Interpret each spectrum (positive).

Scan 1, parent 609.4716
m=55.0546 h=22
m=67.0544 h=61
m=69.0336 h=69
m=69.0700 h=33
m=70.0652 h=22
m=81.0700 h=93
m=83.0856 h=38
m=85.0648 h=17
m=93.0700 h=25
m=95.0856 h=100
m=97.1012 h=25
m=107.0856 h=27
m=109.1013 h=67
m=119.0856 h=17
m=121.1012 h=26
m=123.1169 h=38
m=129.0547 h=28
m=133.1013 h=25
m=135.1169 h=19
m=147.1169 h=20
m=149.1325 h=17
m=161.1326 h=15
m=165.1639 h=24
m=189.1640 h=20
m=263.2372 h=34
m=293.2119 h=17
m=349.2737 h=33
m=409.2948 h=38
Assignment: Small ions: 165.1639 C12H21+, 161.1326 C12H17+, 149.1325 C11H17+, 147.1169 C11H15+, 135.1169 C10H15+, 133.1013 C10H13+, 129.0547 C6H9O3+, 123.1169 C9H15+, 121.1012 C9H13+, 119.0856 C9H11+, 109.1013 C8H13+, 107.0856 C8H11+, 97.1012 C7H13+, 95.0856 C7H11+, 93.0700 C7H9+, 85.0648 C5H9O+, 83.0856 C6H11+, 81.0700 C6H9+, 70.0652 C4H8N+, 69.0700 C5H9+, 69.0336 C4H5O+, 67.0544 C5H7+, 55.0546 C4H7+. Commonly read as 70.0652 (proline immonium), though other structures fit. No formula scored well. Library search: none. tR 506 s.

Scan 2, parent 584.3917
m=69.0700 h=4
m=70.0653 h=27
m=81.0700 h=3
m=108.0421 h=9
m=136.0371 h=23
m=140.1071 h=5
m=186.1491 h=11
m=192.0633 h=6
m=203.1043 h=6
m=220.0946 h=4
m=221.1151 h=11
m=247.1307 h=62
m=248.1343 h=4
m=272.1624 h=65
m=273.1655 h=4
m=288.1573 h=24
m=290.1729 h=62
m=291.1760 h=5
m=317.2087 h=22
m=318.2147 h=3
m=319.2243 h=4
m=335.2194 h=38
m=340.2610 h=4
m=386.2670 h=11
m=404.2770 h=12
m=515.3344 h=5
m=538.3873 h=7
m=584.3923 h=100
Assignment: Losses from the precursor: CH2O2 to 538.3873. Small ions: 140.1071 C8H14NO+, 81.0700 C6H9+, 70.0653 C4H8N+, 69.0700 C5H9+. Commonly read as 70.0653 (proline immonium), though other structures fit. Ranked ion formulas (unconfirmed): C33H53F3NO4+ (100% of fragment height). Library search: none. tR 502 s.

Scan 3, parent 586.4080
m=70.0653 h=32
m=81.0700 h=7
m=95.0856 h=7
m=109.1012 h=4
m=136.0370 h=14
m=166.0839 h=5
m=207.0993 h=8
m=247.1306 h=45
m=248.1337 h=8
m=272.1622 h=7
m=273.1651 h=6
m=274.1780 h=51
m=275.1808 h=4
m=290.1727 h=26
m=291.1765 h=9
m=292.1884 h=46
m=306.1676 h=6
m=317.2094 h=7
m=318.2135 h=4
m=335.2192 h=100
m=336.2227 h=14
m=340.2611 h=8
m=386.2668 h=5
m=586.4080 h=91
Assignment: Small ions: 95.0856 C7H11+, 81.0700 C6H9+, 70.0653 C4H8N+. Commonly read as 70.0653 (proline immonium), though other structures fit. No formula scored well. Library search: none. tR 502 s.

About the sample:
Species named by the depositors: Alternaria
Mass spectrometer: Q Exactive
Study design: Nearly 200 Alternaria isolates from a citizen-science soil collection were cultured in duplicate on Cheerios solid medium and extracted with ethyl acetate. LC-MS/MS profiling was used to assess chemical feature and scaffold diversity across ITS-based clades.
Time: 3 weeks
Material: fungal culture extract
Extract: ethyl acetate
Method: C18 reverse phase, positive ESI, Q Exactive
Dataset: Chemical and Genetic Fungal Diversity
Keywords: LCMS, ALTERNARIA
